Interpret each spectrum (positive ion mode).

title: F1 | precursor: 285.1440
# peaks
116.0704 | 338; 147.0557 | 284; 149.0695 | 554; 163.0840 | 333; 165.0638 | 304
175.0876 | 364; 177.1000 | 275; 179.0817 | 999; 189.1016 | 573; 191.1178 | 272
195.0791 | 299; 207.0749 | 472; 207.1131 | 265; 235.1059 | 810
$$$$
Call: Tentative composition C13H21N2O5+. RT 113 s.

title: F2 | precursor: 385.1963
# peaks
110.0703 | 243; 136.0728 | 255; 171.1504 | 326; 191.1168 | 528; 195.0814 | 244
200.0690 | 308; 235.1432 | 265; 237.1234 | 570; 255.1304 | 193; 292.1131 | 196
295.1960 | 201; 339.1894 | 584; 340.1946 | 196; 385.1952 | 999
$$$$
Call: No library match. No formula scored well. Mass differences fit CH2O2 to 339.1894. RT 84 s.

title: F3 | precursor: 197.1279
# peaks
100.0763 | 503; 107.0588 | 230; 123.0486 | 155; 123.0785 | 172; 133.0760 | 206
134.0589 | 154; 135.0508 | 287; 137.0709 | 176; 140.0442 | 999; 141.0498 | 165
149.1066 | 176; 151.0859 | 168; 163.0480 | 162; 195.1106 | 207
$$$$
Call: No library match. No formula scored well. Mass differences fit C2H6O to 151.0859. Low-mass fragments fit 151.0859 C8H11N2O+, 149.1066 C9H13N2+, 137.0709 C7H9N2O+. RT 61 s.

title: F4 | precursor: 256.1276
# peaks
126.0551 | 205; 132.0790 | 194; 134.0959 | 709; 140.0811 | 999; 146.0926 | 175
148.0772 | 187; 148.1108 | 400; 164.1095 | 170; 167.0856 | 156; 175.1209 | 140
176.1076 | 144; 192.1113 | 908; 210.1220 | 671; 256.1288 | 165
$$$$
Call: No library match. No formula scored well. Mass differences fit CH2O2 to 210.1220, CH2O2 + H2O to 192.1113. Low-mass fragments fit 140.0811 C6H10N3O+, 126.0551 C6H8NO2+. RT 45 s.

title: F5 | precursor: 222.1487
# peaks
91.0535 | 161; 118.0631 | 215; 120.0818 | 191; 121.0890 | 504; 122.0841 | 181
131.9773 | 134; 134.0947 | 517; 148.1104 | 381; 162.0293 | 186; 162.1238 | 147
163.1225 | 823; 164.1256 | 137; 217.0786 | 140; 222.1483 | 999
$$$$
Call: Tentative composition C13H20NO2+. Much of the strong signal is not assigned to this ion. RT 120 s.

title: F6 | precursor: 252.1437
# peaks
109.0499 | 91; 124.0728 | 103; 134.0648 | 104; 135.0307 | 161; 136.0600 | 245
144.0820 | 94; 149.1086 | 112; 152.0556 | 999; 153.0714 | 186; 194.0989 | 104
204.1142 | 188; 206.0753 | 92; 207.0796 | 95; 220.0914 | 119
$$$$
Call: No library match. No formula scored well. RT 102 s.

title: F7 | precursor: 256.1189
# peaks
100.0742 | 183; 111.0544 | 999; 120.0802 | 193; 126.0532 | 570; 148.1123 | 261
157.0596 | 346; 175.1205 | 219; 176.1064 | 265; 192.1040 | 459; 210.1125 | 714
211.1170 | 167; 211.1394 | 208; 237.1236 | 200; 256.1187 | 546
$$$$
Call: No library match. No formula scored well. Mass differences fit CH2O2 to 210.1125. Low-mass fragments fit 148.1123 C10H14N+, 120.0802 C8H10N+. RT 39 s.

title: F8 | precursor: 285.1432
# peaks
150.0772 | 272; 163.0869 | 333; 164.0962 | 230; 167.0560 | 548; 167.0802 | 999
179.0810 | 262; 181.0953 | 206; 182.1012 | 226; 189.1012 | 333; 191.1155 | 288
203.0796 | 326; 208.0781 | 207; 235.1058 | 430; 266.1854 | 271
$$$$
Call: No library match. No formula scored well. Low-mass fragments fit 150.0772 C6H8N5+. RT 57 s.

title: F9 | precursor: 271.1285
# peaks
124.0724 | 330; 129.1008 | 254; 149.0695 | 679; 151.0866 | 505 (C8H11N2O+); 161.0710 | 999 (C9H9N2O+)
163.0850 | 315; 175.0869 | 999 (C10H11N2O+); 179.0819 | 640 (C9H11N2O2+); 181.0965 | 409 (C9H13N2O2+); 195.0765 | 225 (C9H11N2O3+)
195.1145 | 320; 207.0737 | 433; 207.1106 | 270; 221.0916 | 989 (C11H13N2O3+)
$$$$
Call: Tentative composition C12H19N2O5+. Estimated probability 0.62. RT 49 s.

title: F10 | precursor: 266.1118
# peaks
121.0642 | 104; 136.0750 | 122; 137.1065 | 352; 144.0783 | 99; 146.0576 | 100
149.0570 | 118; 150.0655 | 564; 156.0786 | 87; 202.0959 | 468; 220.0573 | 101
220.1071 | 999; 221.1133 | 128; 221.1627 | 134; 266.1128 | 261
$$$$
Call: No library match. No formula scored well. Mass differences fit CH2O2 to 220.1071, CH2O2 + H2O to 202.0959. Low-mass fragments fit 137.1065 C8H13N2+, 136.0750 C8H10NO+, 121.0642 C8H9O+. RT 44 s.

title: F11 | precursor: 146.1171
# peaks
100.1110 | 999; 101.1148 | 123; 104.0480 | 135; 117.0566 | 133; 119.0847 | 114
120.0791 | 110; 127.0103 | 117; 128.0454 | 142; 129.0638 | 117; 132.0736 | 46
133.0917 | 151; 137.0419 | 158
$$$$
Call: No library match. No formula scored well. Mass differences fit CH2O2 to 100.1110. RT 44 s.

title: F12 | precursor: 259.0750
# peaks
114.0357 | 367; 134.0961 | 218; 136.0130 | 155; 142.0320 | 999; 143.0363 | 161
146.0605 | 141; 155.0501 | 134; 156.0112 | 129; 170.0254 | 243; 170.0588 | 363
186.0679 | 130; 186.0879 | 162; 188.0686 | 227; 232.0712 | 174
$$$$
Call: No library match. No formula scored well. Low-mass fragments fit 134.0961 C9H12N+. RT 88 s.

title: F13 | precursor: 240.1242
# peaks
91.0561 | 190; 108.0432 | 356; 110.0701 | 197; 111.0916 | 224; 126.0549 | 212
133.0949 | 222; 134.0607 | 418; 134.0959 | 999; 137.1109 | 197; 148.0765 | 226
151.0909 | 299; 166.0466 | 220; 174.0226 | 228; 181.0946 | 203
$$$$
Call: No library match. No formula scored well. Low-mass fragments fit 134.0959 C9H12N+, 126.0549 C6H8NO2+, 111.0916 C6H11N2+. RT 91 s.

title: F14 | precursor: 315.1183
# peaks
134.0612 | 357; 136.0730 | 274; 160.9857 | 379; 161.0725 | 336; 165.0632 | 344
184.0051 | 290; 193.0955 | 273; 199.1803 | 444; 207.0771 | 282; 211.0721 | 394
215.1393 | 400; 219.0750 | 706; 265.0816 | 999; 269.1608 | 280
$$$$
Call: Tentative composition C13H19N2O7+. The call may need more than this one scan. RT 76 s.

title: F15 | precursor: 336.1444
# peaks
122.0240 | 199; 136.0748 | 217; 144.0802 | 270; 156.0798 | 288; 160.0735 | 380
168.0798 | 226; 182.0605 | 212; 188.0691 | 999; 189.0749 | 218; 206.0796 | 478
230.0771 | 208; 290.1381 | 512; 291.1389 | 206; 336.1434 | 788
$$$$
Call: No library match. No formula scored well. Mass differences fit CH2O2 to 290.1381, C6H12O6 to 156.0798. Low-mass fragments fit 144.0802 C10H10N+. RT 75 s.

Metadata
Listed for the study as a whole: Homo sapiens, Rattus norvegicus
Instrument: maXis
Preparation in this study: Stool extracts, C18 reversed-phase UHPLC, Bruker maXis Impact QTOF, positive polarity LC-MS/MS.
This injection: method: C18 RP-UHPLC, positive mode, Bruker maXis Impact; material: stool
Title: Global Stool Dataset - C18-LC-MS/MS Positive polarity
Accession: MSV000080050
